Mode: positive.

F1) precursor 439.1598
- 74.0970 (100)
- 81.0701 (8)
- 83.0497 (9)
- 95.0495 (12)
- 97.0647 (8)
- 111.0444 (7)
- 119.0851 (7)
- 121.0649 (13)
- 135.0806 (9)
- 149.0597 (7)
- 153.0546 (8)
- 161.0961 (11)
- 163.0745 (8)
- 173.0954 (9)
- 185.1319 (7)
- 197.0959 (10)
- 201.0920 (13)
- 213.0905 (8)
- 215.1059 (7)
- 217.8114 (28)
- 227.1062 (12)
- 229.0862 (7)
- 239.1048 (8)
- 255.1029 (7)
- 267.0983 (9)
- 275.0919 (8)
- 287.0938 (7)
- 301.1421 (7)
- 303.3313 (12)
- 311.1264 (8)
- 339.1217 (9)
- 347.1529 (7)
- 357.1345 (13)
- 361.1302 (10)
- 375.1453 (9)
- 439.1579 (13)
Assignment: Best ion formula, uncertain: C21H27O10+. Much of the strong signal is not assigned to this ion. tR 3.9 min.

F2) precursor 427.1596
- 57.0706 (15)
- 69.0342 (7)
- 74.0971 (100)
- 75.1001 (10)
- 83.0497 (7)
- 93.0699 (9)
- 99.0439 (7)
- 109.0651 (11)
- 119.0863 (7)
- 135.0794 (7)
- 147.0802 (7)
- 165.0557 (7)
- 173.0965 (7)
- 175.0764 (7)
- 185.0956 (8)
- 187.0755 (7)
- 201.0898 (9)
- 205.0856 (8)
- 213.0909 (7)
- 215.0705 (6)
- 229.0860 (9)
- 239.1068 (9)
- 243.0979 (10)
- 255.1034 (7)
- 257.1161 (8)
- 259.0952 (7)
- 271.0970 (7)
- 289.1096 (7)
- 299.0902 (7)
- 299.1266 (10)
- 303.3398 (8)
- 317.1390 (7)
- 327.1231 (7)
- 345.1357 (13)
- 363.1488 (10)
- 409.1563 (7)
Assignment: Composition C20H27O10+; not identified further. A better scan would help confirm this. Much of the strong signal is not assigned to this ion. tR 3.9 min.

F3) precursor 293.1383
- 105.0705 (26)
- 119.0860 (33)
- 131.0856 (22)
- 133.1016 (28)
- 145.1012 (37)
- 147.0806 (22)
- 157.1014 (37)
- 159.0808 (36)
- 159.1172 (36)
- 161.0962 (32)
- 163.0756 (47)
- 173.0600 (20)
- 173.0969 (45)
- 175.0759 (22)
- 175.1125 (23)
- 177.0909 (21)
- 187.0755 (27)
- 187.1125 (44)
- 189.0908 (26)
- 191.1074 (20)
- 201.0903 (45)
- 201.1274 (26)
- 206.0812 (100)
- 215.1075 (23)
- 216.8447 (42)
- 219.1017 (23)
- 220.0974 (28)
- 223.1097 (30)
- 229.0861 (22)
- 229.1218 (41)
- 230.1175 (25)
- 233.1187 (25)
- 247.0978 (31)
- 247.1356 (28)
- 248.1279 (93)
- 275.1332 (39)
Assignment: Ion C16H21O5+, likely [M+H]+ of C16H20O5; structure open. Confidence 0.78. tR 3.9 min.
Fragment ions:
  m/z 247.0978 C14H15O4+
  m/z 233.1187 C14H17O3+
  m/z 229.0861 C14H13O3+
  m/z 219.1017 C13H15O3+
  m/z 215.1075 C14H15O2+
  m/z 201.1274 C14H17O+
  m/z 191.1074 C12H15O2+
  m/z 189.0908 C12H13O2+
  m/z 187.1125 C13H15O+
  m/z 187.0755 C12H11O2+
  m/z 177.0909 C11H13O2+
  m/z 175.1125 C12H15O+
  m/z 175.0759 C11H11O2+
  m/z 173.0969 C12H13O+
  m/z 173.0600 C11H9O2+
  m/z 163.0756 C10H11O2+
  m/z 161.0962 C11H13O+
  m/z 159.1172 C12H15+
  m/z 159.0808 C11H11O+
  m/z 157.1014 C12H13+
  m/z 147.0806 C10H11O+
  m/z 145.1012 C11H13+
  m/z 133.1016 C10H13+
  m/z 131.0856 C10H11+
  m/z 119.0860 C9H11+
  m/z 105.0705 C8H9+

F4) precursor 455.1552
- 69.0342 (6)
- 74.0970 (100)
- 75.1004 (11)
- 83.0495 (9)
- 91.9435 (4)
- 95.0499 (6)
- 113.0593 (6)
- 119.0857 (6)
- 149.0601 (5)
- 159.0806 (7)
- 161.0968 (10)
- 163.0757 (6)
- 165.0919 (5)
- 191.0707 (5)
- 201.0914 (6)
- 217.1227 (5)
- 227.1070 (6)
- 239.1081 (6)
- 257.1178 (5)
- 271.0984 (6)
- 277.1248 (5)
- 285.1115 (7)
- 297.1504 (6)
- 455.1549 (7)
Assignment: By mass alone: 165.0919 C10H13O2+, 119.0857 C9H11+, 95.0499 C6H7O+, 83.0495 C5H7O+, 74.0970 C4H12N+, 69.0342 C4H5O+. No confident formula. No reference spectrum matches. tR 3.9 min.

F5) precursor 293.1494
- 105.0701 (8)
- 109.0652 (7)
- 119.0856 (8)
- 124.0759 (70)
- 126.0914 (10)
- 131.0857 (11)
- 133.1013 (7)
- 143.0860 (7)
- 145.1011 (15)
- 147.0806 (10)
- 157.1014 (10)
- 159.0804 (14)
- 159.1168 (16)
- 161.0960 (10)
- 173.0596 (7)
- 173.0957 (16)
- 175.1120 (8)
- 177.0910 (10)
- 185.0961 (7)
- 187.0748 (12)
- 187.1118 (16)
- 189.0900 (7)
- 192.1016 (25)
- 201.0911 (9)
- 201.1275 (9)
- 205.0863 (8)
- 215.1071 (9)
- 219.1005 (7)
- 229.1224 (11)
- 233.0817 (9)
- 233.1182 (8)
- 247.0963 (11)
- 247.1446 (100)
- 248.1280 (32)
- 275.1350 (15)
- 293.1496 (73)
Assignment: Best ion formula, uncertain: C15H21N2O4+. Confidence 0.52. tR 4.0 min.
Fragment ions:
  m/z 293.1496 C15H21N2O4+ precursor
  m/z 248.1280 C14H18NO3+
  m/z 247.1446 C14H19N2O2+
  m/z 247.0963 C14H15O4+
  m/z 233.1182 C14H17O3+
  m/z 233.0817 C13H13O4+
  m/z 215.1071 C14H15O2+
  m/z 205.0863 C12H13O3+
  m/z 201.1275 C14H17O+
  m/z 201.0911 C13H13O2+
  m/z 192.1016 C11H14NO2+
  m/z 187.1118 C13H15O+
  m/z 185.0961 C13H13O+
  m/z 177.0910 C11H13O2+
  m/z 175.1120 C12H15O+
  m/z 173.0957 C12H13O+
  m/z 173.0596 C11H9O2+
  m/z 161.0960 C11H13O+
  m/z 159.1168 C12H15+
  m/z 159.0804 C11H11O+
  m/z 157.1014 C12H13+
  m/z 147.0806 C10H11O+
  m/z 145.1011 C11H13+
  m/z 143.0860 C11H11+
  m/z 133.1013 C10H13+
  m/z 131.0857 C10H11+
  m/z 126.0914 C7H12NO+
  m/z 124.0759 C7H10NO+
  m/z 119.0856 C9H11+
  m/z 109.0652 C7H9O+
  m/z 105.0701 C8H9+
Structure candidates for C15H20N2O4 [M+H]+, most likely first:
  Epiderstatin, CC1CC(C)C(O)=NC1=CC(=O)CC1CC(=O)N=C(O)C1, p=0.37
  none of these, p=0.63

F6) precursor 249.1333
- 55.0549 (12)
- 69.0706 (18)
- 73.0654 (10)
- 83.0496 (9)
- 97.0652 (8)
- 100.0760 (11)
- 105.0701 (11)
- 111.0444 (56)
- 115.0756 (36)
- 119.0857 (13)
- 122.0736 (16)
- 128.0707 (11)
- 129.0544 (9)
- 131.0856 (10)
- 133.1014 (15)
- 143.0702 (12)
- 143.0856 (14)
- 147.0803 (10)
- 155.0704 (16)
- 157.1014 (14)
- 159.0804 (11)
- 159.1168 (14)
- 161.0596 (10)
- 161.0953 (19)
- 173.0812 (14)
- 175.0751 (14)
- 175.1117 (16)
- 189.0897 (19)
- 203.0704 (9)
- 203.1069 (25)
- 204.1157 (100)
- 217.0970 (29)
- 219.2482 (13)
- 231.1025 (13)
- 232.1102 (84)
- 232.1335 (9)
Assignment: Composition C11H21O6+; not identified further. A better scan would help confirm this. tR 4.0 min.

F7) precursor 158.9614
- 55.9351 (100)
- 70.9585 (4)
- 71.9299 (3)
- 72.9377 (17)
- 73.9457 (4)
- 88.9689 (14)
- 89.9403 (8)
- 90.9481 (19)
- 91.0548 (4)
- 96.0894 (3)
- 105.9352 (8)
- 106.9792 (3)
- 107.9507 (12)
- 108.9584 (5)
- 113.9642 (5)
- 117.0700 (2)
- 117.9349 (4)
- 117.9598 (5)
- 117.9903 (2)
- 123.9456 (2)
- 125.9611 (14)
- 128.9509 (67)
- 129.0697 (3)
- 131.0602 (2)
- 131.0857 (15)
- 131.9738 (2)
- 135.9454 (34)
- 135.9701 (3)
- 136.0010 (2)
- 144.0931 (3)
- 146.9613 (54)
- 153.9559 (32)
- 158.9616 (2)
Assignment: Likely inorganic or metal-containing ion. Confidence 0.80. tR 4.0 min.

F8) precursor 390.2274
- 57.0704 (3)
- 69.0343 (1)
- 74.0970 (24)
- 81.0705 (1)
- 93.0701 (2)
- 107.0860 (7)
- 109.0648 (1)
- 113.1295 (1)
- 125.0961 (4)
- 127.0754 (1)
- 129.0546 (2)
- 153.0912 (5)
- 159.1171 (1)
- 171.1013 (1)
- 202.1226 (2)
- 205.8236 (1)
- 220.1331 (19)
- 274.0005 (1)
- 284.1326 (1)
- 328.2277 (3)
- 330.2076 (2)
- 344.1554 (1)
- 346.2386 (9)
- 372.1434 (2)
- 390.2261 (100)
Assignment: Losses from the precursor: CO2 to 346.2386. Ranked ion formulas (unconfirmed): C22H32NO5+ 0.84. Under C22H32NO5+: main product ions: 346.2386 C21H32NO3+, 330.2076 C20H28NO3+, 328.2277 C21H30NO2+, 220.1331 C13H18NO2+, 202.1226 C13H16NO+, 171.1013 C9H15O3+, 159.1171 C12H15+, 153.0912 C9H13O2+, 129.0546 C6H9O3+, 127.0754 C7H11O2+, 125.0961 C8H13O+, 109.0648 C7H9O+, 107.0860 C8H11+, 93.0701 C7H9+, 81.0705 C6H9+, 74.0970 C4H12N+, 57.0704 C4H9+. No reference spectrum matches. tR 4.0 min.

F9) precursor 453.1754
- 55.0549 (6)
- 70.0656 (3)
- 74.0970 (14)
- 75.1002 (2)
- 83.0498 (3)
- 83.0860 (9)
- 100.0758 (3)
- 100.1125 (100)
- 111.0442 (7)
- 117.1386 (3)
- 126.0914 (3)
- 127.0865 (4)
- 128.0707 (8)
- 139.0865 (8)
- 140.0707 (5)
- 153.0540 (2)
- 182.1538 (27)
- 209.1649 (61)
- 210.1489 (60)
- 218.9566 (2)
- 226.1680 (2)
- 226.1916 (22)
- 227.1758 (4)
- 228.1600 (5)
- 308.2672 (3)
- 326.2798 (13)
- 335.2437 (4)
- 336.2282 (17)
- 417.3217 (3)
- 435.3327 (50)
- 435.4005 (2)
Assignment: By mass alone: 140.0707 C7H10NO2+, 139.0865 C7H11N2O+, 128.0707 C6H10NO2+, 111.0442 C6H7O2+, 100.1125 C6H14N+, 83.0860 C6H11+, 74.0970 C4H12N+, 55.0549 C4H7+. No confident formula. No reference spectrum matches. tR 4.0 min.

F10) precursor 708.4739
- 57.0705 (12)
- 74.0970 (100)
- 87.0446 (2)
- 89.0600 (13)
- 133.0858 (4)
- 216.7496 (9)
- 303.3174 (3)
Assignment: By mass alone: 89.0600 C4H9O2+, 74.0970 C4H12N+, 57.0705 C4H9+. No confident formula. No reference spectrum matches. tR 4.1 min.

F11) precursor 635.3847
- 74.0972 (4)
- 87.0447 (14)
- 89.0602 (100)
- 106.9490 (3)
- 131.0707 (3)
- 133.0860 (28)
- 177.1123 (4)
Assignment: [M+H]+ of C28H58O15, probably HO-PEG14-OH, OCCOCCOCCOCCOCCOCCOCCOCCOCCOCCOCCOCCOCCOCCO. Likely class: Organooxygen compounds. Confidence 0.83. tR 4.1 min.
Fragment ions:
  m/z 133.0860 C6H13O3+
  m/z 89.0602 C4H9O2+
  m/z 87.0447 C4H7O2+
Structure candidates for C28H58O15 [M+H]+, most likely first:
  HO-PEG14-OH, OCCOCCOCCOCCOCCOCCOCCOCCOCCOCCOCCOCCOCCOCCO, p=0.83
  none of these, p=0.17

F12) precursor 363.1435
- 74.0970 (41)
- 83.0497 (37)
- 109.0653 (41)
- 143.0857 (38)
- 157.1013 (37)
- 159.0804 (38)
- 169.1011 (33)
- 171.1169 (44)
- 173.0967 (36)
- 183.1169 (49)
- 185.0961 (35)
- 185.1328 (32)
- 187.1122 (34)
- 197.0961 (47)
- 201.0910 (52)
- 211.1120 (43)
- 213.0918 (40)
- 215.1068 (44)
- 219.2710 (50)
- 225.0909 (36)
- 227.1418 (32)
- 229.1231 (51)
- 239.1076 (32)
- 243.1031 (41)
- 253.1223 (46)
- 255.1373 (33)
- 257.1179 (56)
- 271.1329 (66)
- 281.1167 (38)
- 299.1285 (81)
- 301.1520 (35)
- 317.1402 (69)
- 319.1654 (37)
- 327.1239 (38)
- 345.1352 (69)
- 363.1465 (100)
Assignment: Ion C19H23O7+, likely [M+H]+ of C19H22O7; structure open. Confidence 0.90. tR 4.1 min.
Fragment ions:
  m/z 363.1465 C19H23O7+ precursor
  m/z 345.1352 C19H21O6+
  m/z 327.1239 C19H19O5+
  m/z 317.1402 C18H21O5+
  m/z 299.1285 C18H19O4+
  m/z 271.1329 C17H19O3+
  m/z 257.1179 C16H17O3+
  m/z 253.1223 C17H17O2+
  m/z 243.1031 C15H15O3+
  m/z 239.1076 C16H15O2+
  m/z 229.1231 C15H17O2+
  m/z 225.0909 C15H13O2+
  m/z 215.1068 C14H15O2+
  m/z 213.0918 C14H13O2+
  m/z 211.1120 C15H15O+
  m/z 201.0910 C13H13O2+
  m/z 197.0961 C14H13O+
  m/z 187.1122 C13H15O+
  m/z 185.1328 C14H17+
  m/z 185.0961 C13H13O+
  m/z 183.1169 C14H15+
  m/z 173.0967 C12H13O+
  m/z 171.1169 C13H15+
  m/z 169.1011 C13H13+
  m/z 159.0804 C11H11O+
  m/z 157.1013 C12H13+
  m/z 143.0857 C11H11+
  m/z 109.0653 C7H9O+
  m/z 83.0497 C5H7O+
Structure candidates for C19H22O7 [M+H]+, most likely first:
  Nagilactone C, CC(C)c1oc(=O)cc2c1C(O)C1OC(=O)C3(C)C(O)C4OC4C2(C)C13, p=0.28
  none of these, p=0.72

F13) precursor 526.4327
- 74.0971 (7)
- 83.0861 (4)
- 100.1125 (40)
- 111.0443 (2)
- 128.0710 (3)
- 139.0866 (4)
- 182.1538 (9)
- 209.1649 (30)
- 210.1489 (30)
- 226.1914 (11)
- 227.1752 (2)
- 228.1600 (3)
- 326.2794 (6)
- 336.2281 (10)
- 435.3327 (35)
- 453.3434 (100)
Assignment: By mass alone: 100.1125 C6H14N+, 74.0971 C4H12N+. No confident formula. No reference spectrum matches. tR 4.1 min.

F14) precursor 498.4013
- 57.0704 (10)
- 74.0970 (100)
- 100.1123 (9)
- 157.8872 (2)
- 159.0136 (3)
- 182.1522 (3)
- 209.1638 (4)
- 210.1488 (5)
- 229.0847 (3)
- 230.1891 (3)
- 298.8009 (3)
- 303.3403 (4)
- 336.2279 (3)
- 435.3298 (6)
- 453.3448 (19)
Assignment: Losses from the precursor: C2H7N to 453.3448. By mass alone: 100.1123 C6H14N+, 74.0970 C4H12N+, 57.0704 C4H9+. No confident formula. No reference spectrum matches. tR 4.1 min.

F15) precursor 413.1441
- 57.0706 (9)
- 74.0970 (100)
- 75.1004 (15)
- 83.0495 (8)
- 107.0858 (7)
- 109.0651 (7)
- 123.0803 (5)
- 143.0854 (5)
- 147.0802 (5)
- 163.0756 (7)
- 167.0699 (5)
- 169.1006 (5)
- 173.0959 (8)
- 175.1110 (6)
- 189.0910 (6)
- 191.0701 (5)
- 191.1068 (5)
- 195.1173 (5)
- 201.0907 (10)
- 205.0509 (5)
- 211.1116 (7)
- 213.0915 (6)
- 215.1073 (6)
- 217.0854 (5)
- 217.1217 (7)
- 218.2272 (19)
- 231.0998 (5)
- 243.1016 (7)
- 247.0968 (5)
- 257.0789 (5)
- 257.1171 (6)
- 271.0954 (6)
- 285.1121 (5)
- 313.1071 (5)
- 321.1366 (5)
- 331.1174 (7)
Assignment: Composition C19H25O10+; not identified further. A better scan would help confirm this. Much of the strong signal is not assigned to this ion. tR 4.1 min.

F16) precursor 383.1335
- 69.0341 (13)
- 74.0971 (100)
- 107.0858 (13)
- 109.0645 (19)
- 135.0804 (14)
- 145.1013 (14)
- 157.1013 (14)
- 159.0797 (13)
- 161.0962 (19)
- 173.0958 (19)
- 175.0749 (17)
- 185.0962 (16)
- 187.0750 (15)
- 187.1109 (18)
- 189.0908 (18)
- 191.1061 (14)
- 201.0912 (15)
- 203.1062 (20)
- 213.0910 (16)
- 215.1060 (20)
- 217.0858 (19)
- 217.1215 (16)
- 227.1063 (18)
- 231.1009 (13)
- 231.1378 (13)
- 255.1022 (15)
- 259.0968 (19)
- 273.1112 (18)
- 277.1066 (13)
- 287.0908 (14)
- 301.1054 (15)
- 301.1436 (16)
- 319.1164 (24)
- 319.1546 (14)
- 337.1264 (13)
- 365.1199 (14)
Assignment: Ion C18H23O9+, likely [M+H]+ of C18H22O9; structure open. tR 4.1 min.

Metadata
Source given for the study: environmental samples
Mass spectrometer: Q Exactive HF
Preparation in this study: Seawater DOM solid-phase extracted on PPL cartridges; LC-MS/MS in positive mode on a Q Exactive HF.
Sample metadata: material: seawater dissolved organic matter; setting: ocean cast 12; method: LC-MS/MS positive mode, Q Exactive HF; extract: PPL solid-phase extraction
Project: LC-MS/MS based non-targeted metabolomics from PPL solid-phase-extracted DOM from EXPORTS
Keywords: DOM, LC-MS/MS
Accession: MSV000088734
